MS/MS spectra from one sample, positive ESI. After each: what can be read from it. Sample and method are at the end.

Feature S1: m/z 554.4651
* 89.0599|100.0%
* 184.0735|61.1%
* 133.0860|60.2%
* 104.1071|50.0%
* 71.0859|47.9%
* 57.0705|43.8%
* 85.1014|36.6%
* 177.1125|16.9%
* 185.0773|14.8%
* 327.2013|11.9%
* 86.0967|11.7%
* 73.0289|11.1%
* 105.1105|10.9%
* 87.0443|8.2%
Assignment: Fragments with one fitting formula: 104.1071 C5H14NO+, 89.0599 C4H9O2+, 87.0443 C4H7O2+, 86.0967 C5H12N+, 85.1014 C6H13+, 73.0289 C3H5O2+, 71.0859 C5H11+, 57.0705 C4H9+. Often a marker: 104.1071 (choline), 89.0599 (polyethylene glycol unit); isomers are possible. It comes off at 5.0 min.

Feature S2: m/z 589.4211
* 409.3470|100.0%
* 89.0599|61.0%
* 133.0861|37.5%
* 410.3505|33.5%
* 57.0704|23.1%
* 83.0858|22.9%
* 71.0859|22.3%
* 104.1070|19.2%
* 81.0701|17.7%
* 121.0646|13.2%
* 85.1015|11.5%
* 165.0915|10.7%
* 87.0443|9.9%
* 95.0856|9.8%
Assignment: Fragments with one fitting formula: 104.1070 C5H14NO+, 95.0856 C7H11+, 89.0599 C4H9O2+, 87.0443 C4H7O2+, 85.1015 C6H13+, 83.0858 C6H11+, 81.0701 C6H9+, 71.0859 C5H11+, 57.0704 C4H9+. Often a marker: 104.1070 (choline), 89.0599 (polyethylene glycol unit); isomers are possible. It comes off at 5.0 min.

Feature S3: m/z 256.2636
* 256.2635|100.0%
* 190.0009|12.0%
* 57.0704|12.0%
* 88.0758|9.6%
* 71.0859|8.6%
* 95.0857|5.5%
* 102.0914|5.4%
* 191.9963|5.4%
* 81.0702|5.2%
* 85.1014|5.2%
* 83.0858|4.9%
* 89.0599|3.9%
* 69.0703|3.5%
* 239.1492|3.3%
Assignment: Composition C16H34NO+; not identified further. It comes off at 5.0 min.
Peak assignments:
57.0704 C4H9+
69.0703 C5H9+
71.0859 C5H11+
81.0702 C6H9+
83.0858 C6H11+
85.1014 C6H13+
88.0758 C4H10NO+
95.0857 C7H11+
102.0914 C5H12NO+
256.2635 C16H34NO+ precursor

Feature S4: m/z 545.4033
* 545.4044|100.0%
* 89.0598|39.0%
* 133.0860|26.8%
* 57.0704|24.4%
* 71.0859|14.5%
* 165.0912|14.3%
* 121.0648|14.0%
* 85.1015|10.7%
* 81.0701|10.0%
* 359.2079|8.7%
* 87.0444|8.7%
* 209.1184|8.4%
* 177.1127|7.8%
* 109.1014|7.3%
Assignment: Fragments with one fitting formula: 109.1014 C8H13+, 89.0598 C4H9O2+, 87.0444 C4H7O2+, 85.1015 C6H13+, 81.0701 C6H9+, 71.0859 C5H11+, 57.0704 C4H9+. Often a marker: 89.0598 (polyethylene glycol unit); isomers are possible. It comes off at 5.0 min.

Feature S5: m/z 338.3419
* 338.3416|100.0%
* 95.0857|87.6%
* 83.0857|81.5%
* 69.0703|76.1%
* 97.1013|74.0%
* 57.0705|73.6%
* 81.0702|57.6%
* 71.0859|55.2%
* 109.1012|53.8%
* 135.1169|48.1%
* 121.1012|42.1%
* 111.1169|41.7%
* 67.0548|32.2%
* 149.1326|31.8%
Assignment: C22H44NO+; most likely C22H43NO as [M+H]+. No structure assigned. Class: Fatty Acyls. It comes off at 5.0 min.
Peak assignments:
57.0705 C4H9+
67.0548 C5H7+
69.0703 C5H9+
71.0859 C5H11+
81.0702 C6H9+
83.0857 C6H11+
95.0857 C7H11+
97.1013 C7H13+
109.1012 C8H13+
111.1169 C8H15+
121.1012 C9H13+
135.1169 C10H15+
149.1326 C11H17+
338.3416 C22H44NO+ precursor

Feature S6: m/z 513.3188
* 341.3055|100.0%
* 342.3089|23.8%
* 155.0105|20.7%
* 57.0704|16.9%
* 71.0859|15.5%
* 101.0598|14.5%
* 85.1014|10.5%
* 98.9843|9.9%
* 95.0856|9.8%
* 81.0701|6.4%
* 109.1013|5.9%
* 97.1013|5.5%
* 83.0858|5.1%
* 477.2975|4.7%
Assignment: Probably LPG 18:0, C24H49O9P, as [M+H]+. It comes off at 5.0 min.
Peak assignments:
57.0704 C4H9+
71.0859 C5H11+
81.0701 C6H9+
83.0858 C6H11+
85.1014 C6H13+
95.0856 C7H11+
97.1013 C7H13+
98.9843 H4O4P+
101.0598 C5H9O2+
109.1013 C8H13+
155.0105 C3H8O5P+
341.3055 C21H41O3+
477.2975 C24H46O7P+ loss of 2 H2O

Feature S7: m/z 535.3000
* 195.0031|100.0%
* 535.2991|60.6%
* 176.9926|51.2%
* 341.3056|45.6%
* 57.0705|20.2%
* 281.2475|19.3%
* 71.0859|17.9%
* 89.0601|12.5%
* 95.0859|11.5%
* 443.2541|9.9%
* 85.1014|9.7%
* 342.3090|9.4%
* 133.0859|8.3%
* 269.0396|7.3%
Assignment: Probably LPG 18:0, C24H49O9P, as [M+Na]+. It comes off at 5.0 min.
Peak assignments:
57.0705 C4H9+
71.0859 C5H11+
85.1014 C6H13+
89.0601 C4H9O2+
95.0859 C7H11+
133.0859 C6H13O3+
176.9926 C3H7NaO5P+
195.0031 C3H9NaO6P+
281.2475 C18H33O2+
341.3056 C21H41O3+
535.2991 C24H49NaO9P+ precursor

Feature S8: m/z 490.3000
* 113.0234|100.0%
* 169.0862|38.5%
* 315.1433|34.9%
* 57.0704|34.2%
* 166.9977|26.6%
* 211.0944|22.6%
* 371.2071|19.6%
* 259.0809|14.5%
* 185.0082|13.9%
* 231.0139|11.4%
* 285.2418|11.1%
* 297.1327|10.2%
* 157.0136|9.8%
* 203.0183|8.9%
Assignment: C24H44NO9+; most likely C24H40O9 as [M+NH4]+. No structure assigned. Class: Carboxylic acids and derivatives. This scan alone may not settle the call. It comes off at 5.0 min.
Peak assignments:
57.0704 C4H9+
113.0234 C5H5O3+
157.0136 C6H5O5+
169.0862 C9H13O3+
185.0082 C7H5O6+
203.0183 C7H7O7+
231.0139 C8H7O8+
259.0809 C11H15O7+
285.2418 C17H33O3+
315.1433 C15H23O7+
371.2071 C19H31O7+

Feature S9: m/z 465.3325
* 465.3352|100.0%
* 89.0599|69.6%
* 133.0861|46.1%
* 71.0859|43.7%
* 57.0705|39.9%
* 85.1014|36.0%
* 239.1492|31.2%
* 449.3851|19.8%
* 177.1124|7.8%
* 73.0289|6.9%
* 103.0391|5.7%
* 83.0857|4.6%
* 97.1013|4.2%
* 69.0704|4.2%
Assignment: Tentative composition C29H46NaO3+. This ion alone may not settle the call. It comes off at 5.0 min.
Peak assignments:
57.0705 C4H9+
69.0704 C5H9+
71.0859 C5H11+
73.0289 C3H5O2+
83.0857 C6H11+
85.1014 C6H13+
97.1013 C7H13+
103.0391 C4H7O3+
465.3352 C29H46NaO3+ precursor

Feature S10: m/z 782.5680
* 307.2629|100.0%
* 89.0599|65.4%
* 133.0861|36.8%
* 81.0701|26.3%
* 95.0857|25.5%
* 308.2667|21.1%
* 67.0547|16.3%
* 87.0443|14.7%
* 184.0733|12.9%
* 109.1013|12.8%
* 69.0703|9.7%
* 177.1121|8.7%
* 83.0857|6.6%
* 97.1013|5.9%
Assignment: C40H80NO13+; most likely C40H76O13 as [M+NH4]+. No structure assigned. It comes off at 5.0 min.
Peak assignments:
67.0547 C5H7+
69.0703 C5H9+
81.0701 C6H9+
83.0857 C6H11+
87.0443 C4H7O2+
89.0599 C4H9O2+
95.0857 C7H11+
97.1013 C7H13+
109.1013 C8H13+
133.0861 C6H13O3+
177.1121 C8H17O4+
184.0733 C9H12O4+•
307.2629 C20H35O2+
Chance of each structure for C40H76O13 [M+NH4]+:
0.20 CCCCCC=CCC=CCCCCCCCC(=O)OCCOCCOCCOCCOCCOCCOCCOCCOCCOCCOCCO (in silico)
0.80 none of these

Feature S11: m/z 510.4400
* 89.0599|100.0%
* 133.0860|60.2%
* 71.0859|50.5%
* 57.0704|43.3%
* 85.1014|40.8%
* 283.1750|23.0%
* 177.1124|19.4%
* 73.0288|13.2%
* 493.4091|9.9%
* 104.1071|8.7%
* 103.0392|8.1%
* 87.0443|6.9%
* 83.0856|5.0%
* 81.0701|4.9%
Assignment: [M+NH4]+ of C27H56O7; a weak lead is CCCCCCCCCCCCCCCOCCOCCOCCOCCOCCOCCO or something close to it. Class: Organooxygen compounds. It comes off at 5.0 min.
Peak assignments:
57.0704 C4H9+
71.0859 C5H11+
73.0288 C3H5O2+
81.0701 C6H9+
83.0856 C6H11+
85.1014 C6H13+
87.0443 C4H7O2+
103.0392 C4H7O3+
283.1750 C12H27O7+
493.4091 C27H57O7+ loss of NH3
Chance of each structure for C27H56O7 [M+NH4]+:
0.63 CCCCCCCCCCCCCCCOCCOCCOCCOCCOCCOCCO
0.37 none of these

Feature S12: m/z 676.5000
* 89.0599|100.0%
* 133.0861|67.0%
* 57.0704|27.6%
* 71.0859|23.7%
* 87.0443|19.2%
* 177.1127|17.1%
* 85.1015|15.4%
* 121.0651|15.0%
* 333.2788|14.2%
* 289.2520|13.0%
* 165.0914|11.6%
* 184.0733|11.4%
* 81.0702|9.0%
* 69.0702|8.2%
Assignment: [M+NH4]+ of C36H66O10; a weak lead is CCCCCCCCCCCCc1ccc(OCCOCCOCCOCCOCCOCCOCCOCCOCCO)cc1 or something close to it. Class: Phenol ethers. It comes off at 5.0 min.
Peak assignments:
57.0704 C4H9+
69.0702 C5H9+
71.0859 C5H11+
81.0702 C6H9+
85.1015 C6H13+
87.0443 C4H7O2+
121.0651 C8H9O+
165.0914 C10H13O2+
184.0733 C9H12O4+•
289.2520 C20H33O+
333.2788 C22H37O2+
Chance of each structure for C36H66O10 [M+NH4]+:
0.31 CCCCCCCCCCCCc1ccc(OCCOCCOCCOCCOCCOCCOCCOCCOCCO)cc1
0.69 none of these

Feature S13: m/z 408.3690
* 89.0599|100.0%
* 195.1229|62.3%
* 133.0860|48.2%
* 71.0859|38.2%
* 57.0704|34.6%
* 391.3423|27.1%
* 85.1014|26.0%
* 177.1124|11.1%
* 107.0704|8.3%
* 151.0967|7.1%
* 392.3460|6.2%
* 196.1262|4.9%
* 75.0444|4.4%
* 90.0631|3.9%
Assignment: [M+NH4]+ of C22H46O5; a weak lead is 2-[2-[2-(2-tetradecoxyethoxy)ethoxy]ethoxy]ethanol, CCCCCCCCCCCCCCOCCOCCOCCOCCO or something close to it. Class: Organooxygen compounds. It comes off at 5.0 min.
Peak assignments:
57.0704 C4H9+
71.0859 C5H11+
75.0444 C3H7O2+
85.1014 C6H13+
107.0704 C4H11O3+
151.0967 C6H15O4+
195.1229 C8H19O5+
391.3423 C22H47O5+ loss of NH3
Chance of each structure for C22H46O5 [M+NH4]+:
0.69 2-[2-[2-(2-tetradecoxyethoxy)ethoxy]ethoxy]ethanol, CCCCCCCCCCCCCCOCCOCCOCCOCCO
0.31 none of these

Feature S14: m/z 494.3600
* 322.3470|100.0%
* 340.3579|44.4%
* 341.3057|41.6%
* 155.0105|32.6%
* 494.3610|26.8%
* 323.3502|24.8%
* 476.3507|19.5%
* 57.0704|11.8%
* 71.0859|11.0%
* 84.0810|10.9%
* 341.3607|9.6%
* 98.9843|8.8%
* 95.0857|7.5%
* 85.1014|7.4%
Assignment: Tentative composition C30H49NNaO3+. This ion alone may not settle the call. It comes off at 5.0 min.
Peak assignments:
57.0704 C4H9+
71.0859 C5H11+
84.0810 C5H10N+
85.1014 C6H13+
95.0857 C7H11+
322.3470 C22H44N+
340.3579 C22H46NO+
341.3057 C21H41O3+
476.3507 C30H47NNaO2+ loss of H2O
494.3610 C30H49NNaO3+ precursor

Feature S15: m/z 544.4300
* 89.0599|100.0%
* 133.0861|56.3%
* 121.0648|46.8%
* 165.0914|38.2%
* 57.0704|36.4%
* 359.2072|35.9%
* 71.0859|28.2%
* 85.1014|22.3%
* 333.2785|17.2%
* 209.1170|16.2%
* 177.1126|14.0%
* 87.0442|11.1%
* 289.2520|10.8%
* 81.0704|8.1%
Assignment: Fragments with one fitting formula: 89.0599 C4H9O2+, 87.0442 C4H7O2+, 85.1014 C6H13+, 81.0704 C6H9+, 71.0859 C5H11+, 57.0704 C4H9+. Often a marker: 89.0599 (polyethylene glycol unit); isomers are possible. Ranked ion formulas (unconfirmed): C29H58N3O6+ (95% of fragment height). It comes off at 5.0 min.

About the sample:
Organism: Homo sapiens
Acquired on: Q Exactive
Method: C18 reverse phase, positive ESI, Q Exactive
Time: day 3
Extract: ethanol-water (9:1)
Material: feces
Keywords: SEED, untargeted metabolomics, fecal
